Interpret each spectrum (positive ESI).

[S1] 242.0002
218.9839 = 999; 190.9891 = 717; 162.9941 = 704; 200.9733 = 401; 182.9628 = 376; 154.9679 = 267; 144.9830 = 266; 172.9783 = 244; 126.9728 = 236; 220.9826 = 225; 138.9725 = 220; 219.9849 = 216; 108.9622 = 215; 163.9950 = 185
Likely inorganic or metal-containing ion. tR 0.4 min.

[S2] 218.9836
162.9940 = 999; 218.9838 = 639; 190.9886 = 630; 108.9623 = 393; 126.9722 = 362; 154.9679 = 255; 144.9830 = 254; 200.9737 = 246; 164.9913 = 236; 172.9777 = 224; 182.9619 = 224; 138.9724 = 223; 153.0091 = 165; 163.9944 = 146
Likely inorganic or metal-containing ion. tR 0.4 min.

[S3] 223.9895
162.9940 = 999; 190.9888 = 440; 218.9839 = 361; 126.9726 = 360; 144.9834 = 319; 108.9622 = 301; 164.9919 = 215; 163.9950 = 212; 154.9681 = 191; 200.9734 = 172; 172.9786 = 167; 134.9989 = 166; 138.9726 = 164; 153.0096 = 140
Likely inorganic or metal-containing ion. tR 0.5 min.

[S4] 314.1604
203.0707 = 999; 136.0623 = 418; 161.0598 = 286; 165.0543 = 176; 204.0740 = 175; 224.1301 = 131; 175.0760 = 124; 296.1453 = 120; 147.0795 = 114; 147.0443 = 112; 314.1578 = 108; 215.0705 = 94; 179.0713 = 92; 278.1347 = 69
Ion formula probably C15H24NO6+. tR 1.0 min.
Annotated peaks: m/z 314.1578 precursor | m/z 215.0705 C13H11O3+ | m/z 203.0707 C12H11O3+ | m/z 179.0713 C10H11O3+ | m/z 165.0543 C9H9O3+ | m/z 161.0598 C10H9O2+ | m/z 147.0443 C9H7O2+

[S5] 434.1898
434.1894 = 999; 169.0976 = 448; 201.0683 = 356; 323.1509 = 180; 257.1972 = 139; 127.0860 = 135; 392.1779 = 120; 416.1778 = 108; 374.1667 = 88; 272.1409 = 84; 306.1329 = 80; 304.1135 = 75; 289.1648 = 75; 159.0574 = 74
Ion formula probably C17H32N5O4S2+. A better scan would help confirm this. tR 1.0 min.
Annotated peaks: m/z 434.1894 precursor | m/z 416.1778 C17H30N5O3S2+ | m/z 392.1779 C15H30N5O3S2+ | m/z 374.1667 C15H28N5O2S2+ | m/z 304.1135 C15H18N3O2S+ | m/z 272.1409 C15H18N3O2+ | m/z 257.1972 C12H25N4O2+ | m/z 201.0683 C6H11N5OS+• | m/z 169.0976 C8H13N2O2+ | m/z 127.0860 C6H11N2O+

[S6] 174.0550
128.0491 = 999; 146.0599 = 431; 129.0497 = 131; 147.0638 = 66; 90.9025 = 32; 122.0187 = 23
Tentatively 2-quinolinecarboxylic acid, O=C(O)c1ccc2ccccc2n1 (C10H7NO2, [M+H]+). tR 3.1 min.
Chance of each structure for C10H7NO2 [M+H]+: 2-quinolinecarboxylic acid, O=C(O)c1ccc2ccccc2n1 (0.64) | not listed (0.36)
Annotated peaks: m/z 146.0599 C9H8NO+ | m/z 128.0491 C9H6N+

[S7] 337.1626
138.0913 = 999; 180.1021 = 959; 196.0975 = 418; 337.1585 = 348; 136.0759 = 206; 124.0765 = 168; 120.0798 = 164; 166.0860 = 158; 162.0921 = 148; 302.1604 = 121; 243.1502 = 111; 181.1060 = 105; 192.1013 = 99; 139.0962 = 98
Low-mass fragments fit 124.0765 C7H10NO+. No formula scored well. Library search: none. tR 3.7 min.

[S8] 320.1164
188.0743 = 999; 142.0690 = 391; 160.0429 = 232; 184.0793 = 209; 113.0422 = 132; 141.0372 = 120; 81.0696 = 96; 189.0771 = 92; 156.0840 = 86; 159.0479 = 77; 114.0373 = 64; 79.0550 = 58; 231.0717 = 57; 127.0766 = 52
C13H22NO6S+; most likely C13H21NO6S as [M+H]+. No structure assigned. tR 3.7 min.
Annotated peaks: m/z 188.0743 C8H14NO2S+ | m/z 184.0793 C9H14NOS+ | m/z 160.0429 C6H10NO2S+ | m/z 159.0479 C7H11O2S+ | m/z 156.0840 C8H14NS+ | m/z 142.0690 C7H12NS+ | m/z 141.0372 C7H9OS+ | m/z 114.0373 C5H8NS+ | m/z 113.0422 C6H9S+ | m/z 81.0696 C6H9+ | m/z 79.0550 C6H7+

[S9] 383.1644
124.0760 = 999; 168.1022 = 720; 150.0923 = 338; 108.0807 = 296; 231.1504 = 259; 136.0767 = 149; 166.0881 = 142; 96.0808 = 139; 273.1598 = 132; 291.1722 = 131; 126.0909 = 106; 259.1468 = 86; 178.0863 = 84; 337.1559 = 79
Tentative formulas, best first: C18H27N2O5S+ 0.65. The first would be C18H26N2O5S as [M+H]+. If C18H27N2O5S+: fragment formulas: 291.1722 C16H23N2O3+, 273.1598 C16H21N2O2+, 259.1468 C12H23N2O2S+, 231.1504 C14H19N2O+, 178.0863 C10H12NO2+, 168.1022 C9H14NO2+, 150.0923 C9H12NO+, 136.0767 C8H10NO+, 126.0909 C7H12NO+, 124.0760 C7H10NO+, 108.0807 C7H10N+, 96.0808 C6H10N+. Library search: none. tR 3.7 min.

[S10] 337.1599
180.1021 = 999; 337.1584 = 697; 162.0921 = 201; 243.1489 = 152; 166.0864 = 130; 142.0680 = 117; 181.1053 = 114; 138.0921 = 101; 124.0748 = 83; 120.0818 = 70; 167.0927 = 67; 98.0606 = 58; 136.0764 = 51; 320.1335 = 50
Ion formula probably C17H25N2O3S+. tR 3.8 min.
Annotated peaks: m/z 337.1584 precursor | m/z 320.1335 C17H22NO3S+ | m/z 243.1489 C15H19N2O+ | m/z 180.1021 C10H14NO2+ | m/z 166.0864 C9H12NO2+ | m/z 162.0921 C10H12NO+ | m/z 142.0680 C7H12NS+ | m/z 138.0921 C8H12NO+ | m/z 136.0764 C8H10NO+ | m/z 120.0818 C8H10N+ | m/z 98.0606 C5H8NO+

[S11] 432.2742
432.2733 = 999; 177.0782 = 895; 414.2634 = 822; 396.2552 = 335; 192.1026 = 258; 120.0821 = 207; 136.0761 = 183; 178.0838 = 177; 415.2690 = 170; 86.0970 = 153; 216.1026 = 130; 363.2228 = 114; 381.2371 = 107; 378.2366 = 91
Ion formula probably C25H38NO5+. tR 3.9 min.
Annotated peaks: m/z 432.2733 precursor | m/z 414.2634 C25H36NO4+ | m/z 396.2552 C25H34NO3+ | m/z 216.1026 C13H14NO2+ | m/z 192.1026 C11H14NO2+ | m/z 177.0782 C10H11NO2+• | m/z 136.0761 C8H10NO+ | m/z 86.0970 C5H12N+

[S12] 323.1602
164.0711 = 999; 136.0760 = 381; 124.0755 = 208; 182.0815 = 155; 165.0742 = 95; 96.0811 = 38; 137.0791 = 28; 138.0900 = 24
Ion formula probably C16H23N2O5+. tR 3.9 min.
Annotated peaks: m/z 182.0815 C9H12NO3+ | m/z 164.0711 C9H10NO2+ | m/z 136.0760 C8H10NO+ | m/z 124.0755 C7H10NO+

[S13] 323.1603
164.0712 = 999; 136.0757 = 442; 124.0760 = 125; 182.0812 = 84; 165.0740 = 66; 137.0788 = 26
Ion formula probably C16H23N2O5+. tR 3.9 min.
Annotated peaks: m/z 182.0812 C9H12NO3+ | m/z 164.0712 C9H10NO2+ | m/z 136.0757 C8H10NO+ | m/z 124.0760 C7H10NO+

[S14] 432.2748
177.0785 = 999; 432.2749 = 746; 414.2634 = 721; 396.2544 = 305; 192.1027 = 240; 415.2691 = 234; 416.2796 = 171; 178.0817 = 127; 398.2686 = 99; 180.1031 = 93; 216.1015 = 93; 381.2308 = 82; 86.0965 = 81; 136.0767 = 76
Ion formula probably C25H38NO5+. tR 4.0 min.
Annotated peaks: m/z 432.2749 precursor | m/z 414.2634 C25H36NO4+ | m/z 396.2544 C25H34NO3+ | m/z 216.1015 C13H14NO2+ | m/z 192.1027 C11H14NO2+ | m/z 180.1031 C10H14NO2+ | m/z 177.0785 C10H11NO2+• | m/z 136.0767 C8H10NO+ | m/z 86.0965 C5H12N+

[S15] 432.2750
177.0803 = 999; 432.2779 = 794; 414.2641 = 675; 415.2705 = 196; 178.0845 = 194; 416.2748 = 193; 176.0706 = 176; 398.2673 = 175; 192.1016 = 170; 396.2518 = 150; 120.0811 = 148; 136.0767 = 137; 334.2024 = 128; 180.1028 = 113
Ion formula probably C25H38NO5+. tR 4.0 min.
Annotated peaks: m/z 432.2779 precursor | m/z 415.2705 C25H37NO4+• | m/z 414.2641 C25H36NO4+ | m/z 396.2518 C25H34NO3+ | m/z 334.2024 C19H28NO4+ | m/z 192.1016 C11H14NO2+ | m/z 180.1028 C10H14NO2+ | m/z 176.0706 C10H10NO2+ | m/z 136.0767 C8H10NO+ | m/z 120.0811 C8H10N+

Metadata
Species: Kyphosus
Acquired on: maXis
Preparation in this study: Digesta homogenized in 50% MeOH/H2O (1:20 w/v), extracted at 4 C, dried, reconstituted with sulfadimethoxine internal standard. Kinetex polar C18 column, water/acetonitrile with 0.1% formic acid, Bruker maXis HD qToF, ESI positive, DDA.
Sample: extract: 50% MeOH/H2O; method: polar C18, ESI positive, DDA, maXis HD; material: gut digesta; gut section: hindgut 3
Study: Fishgut Samples from Kona June 2019
Repository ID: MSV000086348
